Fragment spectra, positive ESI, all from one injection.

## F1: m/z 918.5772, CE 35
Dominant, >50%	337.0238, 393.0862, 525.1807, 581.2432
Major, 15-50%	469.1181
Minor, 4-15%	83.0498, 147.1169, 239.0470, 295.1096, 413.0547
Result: Low-mass fragments fit 147.1169 C11H15+, 83.0498 C5H7O+. It comes off at 1.5 min.

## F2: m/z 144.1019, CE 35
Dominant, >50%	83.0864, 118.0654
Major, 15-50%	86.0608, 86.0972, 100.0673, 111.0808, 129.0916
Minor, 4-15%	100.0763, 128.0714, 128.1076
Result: Composition C7H14NO2+; not identified further. It comes off at 2.3 min.

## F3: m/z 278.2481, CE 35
Dominant, >50%	69.0707 [C5H9+], 81.0706 [C6H9+], 83.0863 [C6H11+], 95.0862 [C7H11+], 109.1017 [C8H13+]
Major, 15-50%	67.0550 [C5H7+], 97.1018 [C7H13+], 123.1174 [C9H15+], 133.1013 [C10H13+], 245.2270
Result: Best ion formula, uncertain: C18H32NO+. It comes off at 2.3 min.

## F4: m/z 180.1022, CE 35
Dominant, >50%	132.0458 [C8H6NO+ loss of C2H8O], 136.0761 [C8H10NO+ loss of C2H4O], 139.1236, 164.0709 [C9H10NO2+ loss of CH4]
Major, 15-50%	99.9523
Result: C10H14NO2+; most likely C10H13NO2 as [M+H]+. No structure assigned. The spectrum may be mixed. It comes off at 3.4 min.

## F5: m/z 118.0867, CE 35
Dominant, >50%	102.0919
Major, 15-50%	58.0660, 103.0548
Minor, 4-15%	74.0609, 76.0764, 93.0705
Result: Composition C5H12NO2+; not identified further. It comes off at 4.4 min.

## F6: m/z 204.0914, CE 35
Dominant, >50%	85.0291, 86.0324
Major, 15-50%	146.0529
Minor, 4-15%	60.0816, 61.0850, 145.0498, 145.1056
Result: Low-mass fragments fit 60.0816 C3H10N+. The spectrum may be mixed. It comes off at 4.8 min.

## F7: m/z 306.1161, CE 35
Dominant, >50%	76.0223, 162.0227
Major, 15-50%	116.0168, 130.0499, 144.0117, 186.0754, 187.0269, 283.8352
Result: Composition C10H21NNaO8+; not identified further. Another ion of the same compound would help confirm this. Much of the strong signal is not assigned to this ion. It comes off at 6.8 min.

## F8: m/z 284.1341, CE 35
Dominant, >50%	122.0815 [C4H12NO3+]
Major, 15-50%	104.0712 [C4H10NO2+], 146.0814 [C6H12NO3+], 164.0921 [C6H14NO4+], 248.1133 [C10H18NO6+ loss of 2 H2O], 284.1340 [precursor]
Minor, 4-15%	85.0291 [C4H5O2+], 128.0710 [C6H10NO2+], 230.1029 [C10H16NO5+ loss of 3 H2O], 266.1236 [C10H20NO7+ loss of H2O]
Result: Likely O=CC(NCC(O)C(O)CO)C(O)C(O)C(O)CO or a close isomer (C10H21NO8, [M+H]+). Class: Organooxygen compounds. It comes off at 6.8 min.
Structure candidates for C10H21NO8 [M+H]+, most likely first: O=CC(NCC(O)C(O)CO)C(O)C(O)C(O)CO: 0.13; O=C(CNC(CO)(CO)CO)C(O)C(O)C(O)CO (in silico): 0.06; none of these: 0.81

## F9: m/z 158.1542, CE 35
Dominant, >50%	158.1542 [precursor]
Minor, 4-15%	58.0659 [C3H8N+]
Trace, <4%	85.0655 [C5H9O+ loss of C4H11N], 95.0863 [C7H11+ loss of C2H9NO], 102.0920 [C5H12NO+ loss of C4H8], 112.0765, 123.1172 [C9H15+ loss of H2O + NH3], 140.1432 [C9H18N+ loss of H2O]
Result: Likely 2,2,6,6-Tetramethyl-4-piperidinol, CC1(C)CC(O)CC(C)(C)N1 (C9H19NO, [M+H]+). It comes off at 6.8 min.
Structure candidates for C9H19NO [M+H]+, most likely first: 2,2,6,6-Tetramethyl-4-piperidinol, CC1(C)CC(O)CC(C)(C)N1: 0.75; none of these: 0.25

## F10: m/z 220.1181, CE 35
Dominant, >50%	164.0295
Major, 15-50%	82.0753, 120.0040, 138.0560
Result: Best ion formula, uncertain: C9H18NO5+. A better scan would help confirm this. Much of the strong signal is not assigned to this ion. The spectrum may be mixed. It comes off at 6.9 min.

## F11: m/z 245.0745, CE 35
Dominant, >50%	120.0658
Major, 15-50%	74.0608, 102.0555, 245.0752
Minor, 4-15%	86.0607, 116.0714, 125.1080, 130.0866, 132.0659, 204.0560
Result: Low-mass fragments fit 132.0659 C5H10NO3+, 120.0658 C4H10NO3+, 116.0714 C5H10NO2+, 102.0555 C4H8NO2+, 86.0607 C4H8NO+, 74.0608 C3H8NO+. Candidate ion formulas, none certain: C7H14N2NaO6+ 0.39. The spectrum may be mixed. It comes off at 7.2 min.

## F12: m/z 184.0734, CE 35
Dominant, >50%	184.0742 [precursor]
Major, 15-50%	86.0977 [C5H12N+ loss of H3PO4]
Minor, 4-15%	77.9584, 114.9843
Result: Best ion formula, uncertain: C5H15NO4P+. It comes off at 7.5 min.

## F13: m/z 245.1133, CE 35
Dominant, >50%	70.0659 [C4H8N+]
Minor, 4-15%	245.1139 [precursor]
Result: C10H17N2O5+; most likely C10H16N2O5 as [M+H]+. No structure assigned. Class: Carboxylic acids and derivatives. A better scan would help confirm this. It comes off at 8.5 min.
Structure candidates for C10H16N2O5 [M+H]+, most likely first: Prolylglutamic acid, O=C(O)CCC(NC(=O)C1CCCN1)C(=O)O: 0.47; none of these: 0.53

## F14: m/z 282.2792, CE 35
Dominant, >50%	69.0708 [C5H9+], 83.0863 [C6H11+], 97.1019 [C7H13+], 109.1020 [C8H13+]
Major, 15-50%	57.0708 [C4H9+], 81.0709 [C6H9+], 95.0865 [C7H11+], 100.0764 [C5H10NO+], 111.0812 [C7H11O+], 111.1178 [C8H15+]
Result: C18H36NO+; most likely C18H35NO as [M+H]+. No structure assigned. Class: Fatty Acyls. It comes off at 12.7 min.

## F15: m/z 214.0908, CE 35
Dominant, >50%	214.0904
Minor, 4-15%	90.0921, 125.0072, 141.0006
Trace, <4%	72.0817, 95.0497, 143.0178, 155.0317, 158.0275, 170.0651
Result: Best ion formula, uncertain: C7H18NO4S+. What was isolated is the M+2 isotope of that ion. It comes off at 13.8 min.

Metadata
Species: Mus musculus
Acquired on: Thermo Q Exactive Orbitrap
Preparation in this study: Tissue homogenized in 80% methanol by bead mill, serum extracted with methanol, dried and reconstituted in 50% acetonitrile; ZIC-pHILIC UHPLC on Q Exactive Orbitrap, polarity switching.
Run details: health: diabetic pregnancy (hyperglycemic); treatment: 13C-glucose infusion of dam for 3 hours; genotype: Akita diabetic dam; material: fetal heart; time: embryonic day 10
Project: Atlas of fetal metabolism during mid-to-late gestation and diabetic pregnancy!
